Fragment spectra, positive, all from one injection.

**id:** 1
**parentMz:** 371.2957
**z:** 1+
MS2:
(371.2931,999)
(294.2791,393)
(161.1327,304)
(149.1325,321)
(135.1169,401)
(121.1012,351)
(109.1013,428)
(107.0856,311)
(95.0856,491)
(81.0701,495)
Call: Fragment formulas: 135.1169 C10H15+, 109.1013 C8H13+, 95.0856 C7H11+, 81.0701 C6H9+. [M+H-2H2O]+ of C25H42O4; probably Methyl Deoxycholate, COC(=O)CCC(C)C1CCC2C3CCC4CC(O)CCC4(C)C3CC(O)C12C or a near isomer. Likely class: Steroids and steroid derivatives. (p = 0.82). Retention 5.4 min.
Ranked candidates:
- Methyl Deoxycholate, COC(=O)CCC(C)C1CCC2C3CCC4CC(O)CCC4(C)C3CC(O)C12C as [M+H-2H2O]+ 0.47
- COC(=O)CCC(C)C1CCC2C3C(O)CC4CC(O)CCC4(C)C3CCC12C as [M+H-2H2O]+ 0.06
- COC(=O)CCC(C)C1CCC2C3CCC4C=CCCC4(C)C3CC(O)C12C as [M+H-H2O]+ 0.05
- COC(=O)CCC(C)C1CCC2C3CCC4CC(O)CCC4(C)C3C(O)CC12C as [M+H-2H2O]+ 0.05
- CC(CCC(=O)O)C1(C)CCC2C3C(O)CC4CC(O)CCC4(C)C3CCC21C as [M+H-2H2O]+ 0.03
- not listed 0.34

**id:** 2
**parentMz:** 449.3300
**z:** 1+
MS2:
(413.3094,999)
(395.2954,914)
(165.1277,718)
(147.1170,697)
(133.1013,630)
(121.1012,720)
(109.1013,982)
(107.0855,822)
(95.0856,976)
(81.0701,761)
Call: Losses from the precursor: 2 H2O to 413.3094. Fragments: 395.2954 C27H39O2+, 121.1012 C9H13+, 109.1013 C8H13+, 107.0855 C8H11+, 95.0856 C7H11+, 81.0701 C6H9+. Composition C27H45O5+; not identified further. Likely class: Steroids and steroid derivatives. (p = 1.00). Retention 3.8 min.

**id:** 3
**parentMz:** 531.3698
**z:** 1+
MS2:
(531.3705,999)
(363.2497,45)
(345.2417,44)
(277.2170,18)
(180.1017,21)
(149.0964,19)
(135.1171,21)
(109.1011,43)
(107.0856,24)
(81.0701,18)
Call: Best ion formula, uncertain: C32H51O6+. This scan alone may not settle the call. (p = 0.70). Retention 4.2 min.

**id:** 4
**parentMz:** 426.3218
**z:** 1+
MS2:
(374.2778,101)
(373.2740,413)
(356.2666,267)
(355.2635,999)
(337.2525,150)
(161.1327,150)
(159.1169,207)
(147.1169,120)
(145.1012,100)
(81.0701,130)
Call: Peaks explained: 373.2740 C24H37O3+, 355.2635 C24H35O2+, 159.1169 C12H15+. [M+NH4]+ of C24H40O5, probably Muricholic acid, CC(CCC(=O)O)C1CCC2C3C(O)C(O)C4CC(O)CCC4(C)C3CCC12C. Likely class: Steroids and steroid derivatives. (p = 0.72). Retention 3.9 min.
Ranked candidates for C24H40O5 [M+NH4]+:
- Muricholic acid, CC(CCC(=O)O)C1CCC2C3C(O)C(O)C4CC(O)CCC4(C)C3CCC12C 0.72
- CC(CCC(=O)O)C1CCC2C3C(O)CC4CC(O)CCC4(C)C3C(O)CC12C 0.05
- not listed 0.23

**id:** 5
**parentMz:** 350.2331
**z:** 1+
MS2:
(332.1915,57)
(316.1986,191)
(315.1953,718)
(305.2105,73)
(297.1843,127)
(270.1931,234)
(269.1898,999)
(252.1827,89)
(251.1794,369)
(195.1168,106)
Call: Losses from the precursor: H2O + NH3 to 315.1953. Fragment formulas: 315.1953 C20H27O3+, 305.2105 C19H29O3+, 297.1843 C20H25O2+, 269.1898 C19H25O+, 251.1794 C19H23+. [M+NH4]+ of C20H28O4; a weak lead is CC(C)(O)c1ccc2c(c1)C(O)CC1C(C)(C(=O)O)CCCC21C or something close to it. (p = 0.65). Retention 4.0 min.
Ranked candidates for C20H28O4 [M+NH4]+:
- CC(C)(O)c1ccc2c(c1)C(O)CC1C(C)(C(=O)O)CCCC21C 0.28
- CC(CO)c1ccc2c(c1)C(O)CC1C(C)(C(=O)O)CCCC21C 0.12
- 1beta,7beta-Dihydroxydehydroabietic acid, CC(C)c1ccc2c(c1)C(O)CC1C(C)(C(=O)O)CCC(O)C21C 0.05
- CC(C)(O)c1ccc2c(c1)CCC1C(C)(C(=O)O)CCC(O)C21C 0.03
- CC(O)(CO)c1ccc2c(c1)CCC1C(C)(C(=O)O)CCCC21C 0.03
- not listed 0.49

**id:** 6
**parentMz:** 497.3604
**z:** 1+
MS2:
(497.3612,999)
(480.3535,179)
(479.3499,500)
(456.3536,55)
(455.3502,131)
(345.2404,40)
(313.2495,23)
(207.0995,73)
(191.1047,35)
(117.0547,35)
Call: Losses from the precursor: H2O to 479.3499, C2H2O to 455.3502. Best ion formula, uncertain: C30H50NaO4+. This scan alone may not settle the call. (p = 0.71). Retention 5.6 min.
Ranked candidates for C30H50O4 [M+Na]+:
- CC(C)=CCCC(C)=CC(O)CC(C)=CCCC1(C)C(CCCO)C(=C(C)C=O)CCC1(C)O 0.12
- Isoiridogermanal, CC(C)=CCCC(C)=CCC(O)C(C)=CCCC1(C)C(CCCO)C(=C(C)C=O)CCC1(C)O 0.06
- not listed 0.82

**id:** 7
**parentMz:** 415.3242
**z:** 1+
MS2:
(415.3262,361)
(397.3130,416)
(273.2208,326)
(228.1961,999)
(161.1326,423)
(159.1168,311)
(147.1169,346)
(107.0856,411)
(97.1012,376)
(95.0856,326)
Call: Losses from the precursor: H2O to 397.3130. Low-mass fragments fit 161.1326 C12H17+, 159.1168 C12H15+, 147.1169 C11H15+, 107.0856 C8H11+, 97.1012 C7H13+, 95.0856 C7H11+. Retention 4.1 min.

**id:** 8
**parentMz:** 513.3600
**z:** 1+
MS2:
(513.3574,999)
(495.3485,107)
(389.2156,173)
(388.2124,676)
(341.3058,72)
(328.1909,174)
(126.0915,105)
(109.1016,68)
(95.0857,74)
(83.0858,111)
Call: Losses from the precursor: H2O to 495.3485. Best ion formula, uncertain: C32H49O5+. This scan alone may not settle the call. Retention 5.0 min.

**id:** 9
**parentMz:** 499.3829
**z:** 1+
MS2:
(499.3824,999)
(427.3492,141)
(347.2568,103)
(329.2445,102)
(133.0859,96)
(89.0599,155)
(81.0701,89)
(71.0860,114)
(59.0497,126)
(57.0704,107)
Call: Low-mass fragments fit 89.0599 C4H9O2+, 81.0701 C6H9+, 71.0860 C5H11+, 59.0497 C3H7O+, 57.0704 C4H9+. Retention 5.2 min.

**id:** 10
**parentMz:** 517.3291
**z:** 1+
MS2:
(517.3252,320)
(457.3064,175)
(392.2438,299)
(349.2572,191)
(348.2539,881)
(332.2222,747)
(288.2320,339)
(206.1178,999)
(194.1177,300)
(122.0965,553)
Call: Losses from the precursor: C2H4O2 to 457.3064. Fragments: 348.2539 C21H34NO3+, 332.2222 C20H30NO3+, 206.1178 C12H16NO2+, 122.0965 C8H12N+. Best ion formula, uncertain: C29H45N2O6+. (p = 0.78). Retention 5.0 min.

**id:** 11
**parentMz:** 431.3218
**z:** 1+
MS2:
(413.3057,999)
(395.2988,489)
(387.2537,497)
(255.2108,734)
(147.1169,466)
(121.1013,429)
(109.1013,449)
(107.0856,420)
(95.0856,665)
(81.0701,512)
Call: Low-mass fragments fit 147.1169 C11H15+, 121.1013 C9H13+, 109.1013 C8H13+, 107.0856 C8H11+, 95.0856 C7H11+, 81.0701 C6H9+. Retention 4.2 min.

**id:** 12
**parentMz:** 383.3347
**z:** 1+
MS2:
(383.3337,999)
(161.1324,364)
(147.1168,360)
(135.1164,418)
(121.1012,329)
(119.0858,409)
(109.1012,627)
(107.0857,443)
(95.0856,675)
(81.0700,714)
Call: Ranked ion formulas (unconfirmed): C24H47OS+, score 0.54. Under C24H47OS+: fragment formulas: 109.1012 C8H13+, 107.0857 C8H11+, 95.0856 C7H11+, 81.0700 C6H9+. Retention 4.8 min.

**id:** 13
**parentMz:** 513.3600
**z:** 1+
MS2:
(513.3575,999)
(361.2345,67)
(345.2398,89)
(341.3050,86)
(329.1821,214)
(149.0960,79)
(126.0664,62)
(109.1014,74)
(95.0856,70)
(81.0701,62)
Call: Fragments: 341.3050 C21H41O3+, 149.0960 C10H13O+. Best ion formula, uncertain: C32H49O5+. (p = 0.55). Retention 4.8 min.
Ranked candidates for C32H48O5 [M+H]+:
- AKBA, CC(=O)OC1CCC2(C)C(CCC3(C)C2C(=O)C=C2C4C(C)C(C)CCC4(C)CCC23C)C1(C)C(=O)O 0.23
- CC(=O)OC1CCC2(C)C(CCC3C4(C)CCC5(C)CCC(C)C(C)C5C4=CC(=O)C32C)C1(C)C(=O)O 0.06
- not listed 0.71

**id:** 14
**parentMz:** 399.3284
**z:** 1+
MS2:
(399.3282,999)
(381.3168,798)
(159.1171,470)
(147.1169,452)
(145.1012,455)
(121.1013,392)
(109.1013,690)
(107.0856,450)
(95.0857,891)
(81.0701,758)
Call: Losses from the precursor: H2O to 381.3168. Best ion formula, uncertain: C27H43O2+. (p = 0.80). Retention 4.4 min.

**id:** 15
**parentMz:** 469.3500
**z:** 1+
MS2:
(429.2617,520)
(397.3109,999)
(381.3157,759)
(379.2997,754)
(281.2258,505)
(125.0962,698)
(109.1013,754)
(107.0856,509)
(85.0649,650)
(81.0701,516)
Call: Peaks explained: 397.3109 C27H41O2+, 379.2997 C27H39O+. C27H49O6+; most likely C27H48O6 as [M+H]+. No structure assigned. Likely class: Steroids and steroid derivatives. (p = 0.87). Retention 3.7 min.

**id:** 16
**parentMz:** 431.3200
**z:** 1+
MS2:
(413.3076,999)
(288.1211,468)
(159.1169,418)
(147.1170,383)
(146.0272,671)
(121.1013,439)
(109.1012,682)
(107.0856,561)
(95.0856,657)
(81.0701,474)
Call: Low-mass fragments fit 159.1169 C12H15+, 147.1170 C11H15+, 121.1013 C9H13+, 109.1012 C8H13+, 107.0856 C8H11+, 95.0856 C7H11+, 81.0701 C6H9+. Retention 3.7 min.

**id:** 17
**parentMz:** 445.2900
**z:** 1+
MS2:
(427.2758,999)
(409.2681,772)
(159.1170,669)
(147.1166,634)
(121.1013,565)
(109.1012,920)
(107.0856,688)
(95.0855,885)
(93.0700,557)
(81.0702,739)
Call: Losses from the precursor: 2 H2O to 409.2681. Low-mass fragments fit 159.1170 C12H15+, 147.1166 C11H15+, 121.1013 C9H13+, 109.1012 C8H13+, 107.0856 C8H11+, 95.0855 C7H11+, 93.0700 C7H9+, 81.0702 C6H9+. Retention 4.1 min.

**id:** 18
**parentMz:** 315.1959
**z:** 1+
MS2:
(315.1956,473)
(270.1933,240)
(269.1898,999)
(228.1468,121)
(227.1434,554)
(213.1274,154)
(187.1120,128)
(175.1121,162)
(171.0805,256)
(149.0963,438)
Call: Losses from the precursor: CH2O2 to 269.1898. Fragment formulas: 269.1898 C19H25O+, 227.1434 C16H19O+, 149.0963 C10H13O+. [M+H]+ of C20H26O3; a weak lead is CC(C)c1ccc2c(c1)C(=O)CC1C(C)(C(=O)O)CCCC21C or something close to it. (p = 0.67). Retention 4.9 min.
Ranked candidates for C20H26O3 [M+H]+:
- CC(C)c1ccc2c(c1)C(=O)CC1C(C)(C(=O)O)CCCC21C 0.49
- CC(C)c1cc2c(cc1O)C1(C)CCCC3(C)C(=O)OC(C2)C31 0.06
- CC(C)c1cc2c(cc1O)C13CCCC(C)(COC1=O)C3CC2 0.04
- not listed 0.41

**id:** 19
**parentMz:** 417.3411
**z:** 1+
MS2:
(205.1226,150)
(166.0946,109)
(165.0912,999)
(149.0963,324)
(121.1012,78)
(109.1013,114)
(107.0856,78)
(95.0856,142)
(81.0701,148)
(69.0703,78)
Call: Low-mass fragments fit 121.1012 C9H13+, 109.1013 C8H13+, 107.0856 C8H11+, 95.0856 C7H11+, 81.0701 C6H9+, 69.0703 C5H9+. Ranked ion formulas (unconfirmed): C24H49O3S+, score 0.20. Retention 5.3 min.

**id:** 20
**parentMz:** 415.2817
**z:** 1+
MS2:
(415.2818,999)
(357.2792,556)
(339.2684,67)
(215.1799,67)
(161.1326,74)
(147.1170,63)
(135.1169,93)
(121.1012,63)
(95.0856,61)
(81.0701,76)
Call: Assigned ions: 357.2792 C24H37O2+, 135.1169 C10H15+, 81.0701 C6H9+. [M+Na]+ of C24H40O4; probably ChenoDeoxyCholic acid, CC(CCC(=O)O)C1CCC2C3C(O)CC4CC(O)CCC4(C)C3CCC12C or a near isomer. Likely class: Steroids and steroid derivatives. (p = 0.85). Retention 5.0 min.
Ranked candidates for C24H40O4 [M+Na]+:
- Deoxycholic acid, CC(CCC(=O)O)C1CCC2C3CCC4CC(O)CCC4(C)C3CC(O)C12C 0.30
- CC(CCC(=O)O)C1CCC2C3CCC4CC(O)CCC4(C)C3C(O)CC12C 0.07
- ChenoDeoxyCholic acid, CC(CCC(=O)O)C1CCC2C3C(O)CC4CC(O)CCC4(C)C3CCC12C 0.07
- not listed 0.56

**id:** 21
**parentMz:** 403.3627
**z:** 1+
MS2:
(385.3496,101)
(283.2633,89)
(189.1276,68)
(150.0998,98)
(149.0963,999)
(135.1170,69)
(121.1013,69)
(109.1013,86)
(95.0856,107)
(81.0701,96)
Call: Low-mass fragments fit 135.1170 C10H15+, 121.1013 C9H13+, 109.1013 C8H13+, 95.0856 C7H11+, 81.0701 C6H9+. Retention 5.3 min.

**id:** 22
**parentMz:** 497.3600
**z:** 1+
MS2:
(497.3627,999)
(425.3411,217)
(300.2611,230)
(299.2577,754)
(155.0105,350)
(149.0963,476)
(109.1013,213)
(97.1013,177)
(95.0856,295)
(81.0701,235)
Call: Best ion formula, uncertain: C30H50NaO4+. This scan alone may not settle the call. (p = 0.61). Retention 5.2 min.

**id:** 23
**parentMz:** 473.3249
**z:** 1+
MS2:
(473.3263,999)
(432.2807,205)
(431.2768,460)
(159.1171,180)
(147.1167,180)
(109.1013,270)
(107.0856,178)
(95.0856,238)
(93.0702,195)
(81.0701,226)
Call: Losses from the precursor: C3H6 to 431.2768. Low-mass fragments fit 159.1171 C12H15+, 147.1167 C11H15+, 109.1013 C8H13+, 107.0856 C8H11+, 95.0856 C7H11+, 93.0702 C7H9+, 81.0701 C6H9+. Retention 4.1 min.

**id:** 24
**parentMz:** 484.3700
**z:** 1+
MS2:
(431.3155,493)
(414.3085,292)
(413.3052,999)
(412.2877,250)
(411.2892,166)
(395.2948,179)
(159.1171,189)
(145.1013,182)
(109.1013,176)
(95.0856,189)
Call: Low-mass fragments fit 159.1171 C12H15+, 145.1013 C11H13+, 109.1013 C8H13+, 95.0856 C7H11+. Retention 3.9 min.

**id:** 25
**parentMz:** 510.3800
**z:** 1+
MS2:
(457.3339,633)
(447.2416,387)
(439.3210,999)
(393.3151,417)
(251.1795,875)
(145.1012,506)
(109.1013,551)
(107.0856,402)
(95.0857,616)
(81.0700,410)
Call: Fragment formulas: 457.3339 C29H45O4+, 439.3210 C29H43O3+, 251.1795 C19H23+, 95.0857 C7H11+. Best ion formula, uncertain: C29H52NO6+. (p = 0.83). Retention 4.6 min.

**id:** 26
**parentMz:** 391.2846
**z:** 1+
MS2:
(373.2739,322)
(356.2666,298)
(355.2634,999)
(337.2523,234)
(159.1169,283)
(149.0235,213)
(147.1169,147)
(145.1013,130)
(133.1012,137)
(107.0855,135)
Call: Losses from the precursor: H2O to 373.2739, 2 H2O to 355.2634, 3 H2O to 337.2523. Fragments: 373.2739 C24H37O3+, 355.2634 C24H35O2+, 337.2523 C24H33O+, 159.1169 C12H15+. [M+H-H2O]+ of C24H40O5; probably cholic acid, CC(CCC(=O)O)C1CCC2C3C(O)CC4CC(O)CCC4(C)C3CC(O)C12C or a near isomer. Likely class: Steroids and steroid derivatives. (p = 0.74). Retention 4.1 min.
Ranked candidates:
- cholic acid, CC(CCC(=O)O)C1CCC2C3C(O)CC4CC(O)CCC4(C)C3CC(O)C12C as [M+H-H2O]+ 0.35
- CC(CCC(=O)O)C1CCC2C3CCC4CC(O)CCC4(C)C34OC4CC12C as [M+H]+ 0.04
- 3beta-Hydroxy-11-oxo-5beta-cholan-24-oic Acid, CC(CCC(=O)O)C1CCC2C3CCC4CC(O)CCC4(C)C3C(=O)CC12C as [M+H]+ 0.04
- CC(CCC(=O)O)C1CCC2C3C(O)CC4CC(O)CCC4(C)C3C(O)CC12C as [M+H-H2O]+ 0.04
- 3alpha,12alpha,15alpha-Trihydroxy-5beta-cholan-24-oic Acid, CC(CCC(=O)O)C1CC(O)C2C3CCC4CC(O)CCC4(C)C3CC(O)C12C as [M+H-H2O]+ 0.04
- not listed 0.49

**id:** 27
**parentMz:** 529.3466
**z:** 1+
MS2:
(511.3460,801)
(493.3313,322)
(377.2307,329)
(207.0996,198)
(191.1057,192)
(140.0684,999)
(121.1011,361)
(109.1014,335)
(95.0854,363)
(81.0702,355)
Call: Low-mass fragments fit 121.1011 C9H13+, 109.1014 C8H13+, 95.0854 C7H11+, 81.0702 C6H9+. Retention 4.6 min.

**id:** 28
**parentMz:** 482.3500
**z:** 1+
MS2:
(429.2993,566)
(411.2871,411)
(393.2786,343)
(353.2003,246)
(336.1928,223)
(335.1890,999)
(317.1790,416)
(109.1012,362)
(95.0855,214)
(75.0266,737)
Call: C27H48NO6+; most likely C27H44O6 as [M+NH4]+. No structure assigned. This scan alone may not settle the call. (p = 0.71). Retention 4.2 min.
Ranked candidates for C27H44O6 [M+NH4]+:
- CC(CC=CC(CO)C(=O)O)C1CCC2C3C(O)CC4CC(O)CCC4(C)C3CC(O)C12C 0.17
- CC(=CCCC(C)C1CCC2C3C(O)CC4CC(O)CC(O)C4(C)C3CC(O)C12C)C(=O)O 0.03
- not listed 0.80

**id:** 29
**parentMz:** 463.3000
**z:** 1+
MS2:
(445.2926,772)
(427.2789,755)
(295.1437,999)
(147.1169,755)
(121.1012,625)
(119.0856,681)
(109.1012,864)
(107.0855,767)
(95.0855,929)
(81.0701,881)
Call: Losses from the precursor: 2 H2O to 427.2789. Low-mass fragments fit 147.1169 C11H15+, 121.1012 C9H13+, 119.0856 C9H11+, 109.1012 C8H13+, 107.0855 C8H11+, 95.0855 C7H11+, 81.0701 C6H9+. Retention 3.8 min.

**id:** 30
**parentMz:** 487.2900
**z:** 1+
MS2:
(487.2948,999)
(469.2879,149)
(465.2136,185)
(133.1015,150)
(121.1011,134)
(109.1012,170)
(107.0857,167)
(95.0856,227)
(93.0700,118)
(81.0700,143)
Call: Low-mass fragments fit 133.1015 C10H13+, 121.1011 C9H13+, 109.1012 C8H13+, 107.0857 C8H11+, 95.0856 C7H11+, 93.0700 C7H9+, 81.0700 C6H9+. Retention 4.0 min.

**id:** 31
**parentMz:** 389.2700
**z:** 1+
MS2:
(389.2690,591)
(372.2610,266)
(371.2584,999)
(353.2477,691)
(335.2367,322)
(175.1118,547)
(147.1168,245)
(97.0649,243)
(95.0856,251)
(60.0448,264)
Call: Losses from the precursor: H2O to 371.2584, 2 H2O to 353.2477. Fragment formulas: 371.2584 C24H35O3+, 353.2477 C24H33O2+, 335.2367 C24H31O+, 175.1118 C12H15O+. Composition C24H37O4+; not identified further. Likely class: Steroids and steroid derivatives. (p = 1.00). Retention 4.5 min.
Ranked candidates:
- CC(CCC(=O)O)C1CCC2C3C(=O)C(O)C4CC(O)CCC4(C)C3CCC12C as [M+H-H2O]+ 0.30
- 9(11),(5beta)-Cholenic acid-3alpha-ol-12-one, CC(CCC(=O)O)C1CCC2C3CCC4CC(O)CCC4(C)C3=CC(=O)C12C as [M+H]+ 0.07
- 3beta-Hydroxy-11-oxo-5beta-chol-8-en-24-oic Acid, CC(CCC(=O)O)C1CCC2C3=C(C(=O)CC21C)C1(C)CCC(O)CC1CC3 as [M+H]+ 0.05
- 3,6-Diketocholanic acid, CC(CCC(=O)O)C1CCC2C3CC(=O)C4CC(=O)CCC4(C)C3CCC12C as [M+H]+ 0.04
- not listed 0.54

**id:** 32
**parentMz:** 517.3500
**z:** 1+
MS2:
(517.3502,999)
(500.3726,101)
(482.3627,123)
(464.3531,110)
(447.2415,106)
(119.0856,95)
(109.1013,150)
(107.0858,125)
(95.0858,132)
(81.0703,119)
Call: C29H50NaO6+; most likely C29H50O6 as [M+Na]+. No structure assigned. This scan alone may not settle the call. (p = 0.77). Retention 4.3 min.
Ranked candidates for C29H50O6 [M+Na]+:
- 28-homobrassinolide, CCC(C(C)C)C(O)C(O)C(C)C1CCC2C3COC(=O)C4CC(O)C(O)CC4(C)C3CCC12C 0.08
- CC(C(O)C(O)C(C)C(C)(C)C)C1CCC2C3COC(=O)C4CC(O)C(O)CC4(C)C3CCC12C 0.03
- not listed 0.89

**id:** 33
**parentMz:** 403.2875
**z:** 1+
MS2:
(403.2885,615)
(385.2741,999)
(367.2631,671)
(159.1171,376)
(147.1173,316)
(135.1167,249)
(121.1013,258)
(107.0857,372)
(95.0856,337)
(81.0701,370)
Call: Low-mass fragments fit 159.1171 C12H15+, 147.1173 C11H15+, 135.1167 C10H15+, 121.1013 C9H13+, 107.0857 C8H11+, 95.0856 C7H11+, 81.0701 C6H9+. Retention 4.1 min.

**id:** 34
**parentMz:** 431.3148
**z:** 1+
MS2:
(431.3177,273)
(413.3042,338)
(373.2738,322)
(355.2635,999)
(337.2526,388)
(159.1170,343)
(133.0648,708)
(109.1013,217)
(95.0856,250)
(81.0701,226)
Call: Losses from the precursor: H2O to 413.3042. Fragment formulas: 355.2635 C24H35O2+, 337.2526 C24H33O+, 159.1170 C12H15+, 133.0648 C9H9O+. [M+H-2H2O]+ of C27H46O6; a weak lead is CC(CCC(=O)OCCCO)C1CCC2C3C(O)C(O)C4CC(O)CCC4(C)C3CCC12C or something close to it. Likely class: Steroids and steroid derivatives. (p = 0.56). Retention 4.6 min.
Ranked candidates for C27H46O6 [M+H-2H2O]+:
- CC(CCC(=O)OCCCO)C1CCC2C3C(O)C(O)C4CC(O)CCC4(C)C3CCC12C 0.13
- not listed 0.87

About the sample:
Organism: Rattus norvegicus
Acquired on: Q Exactive
Study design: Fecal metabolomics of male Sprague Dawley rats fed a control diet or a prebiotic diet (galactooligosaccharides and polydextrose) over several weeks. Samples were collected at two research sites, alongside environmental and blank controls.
Material: feces
Project: ONR RatStudy
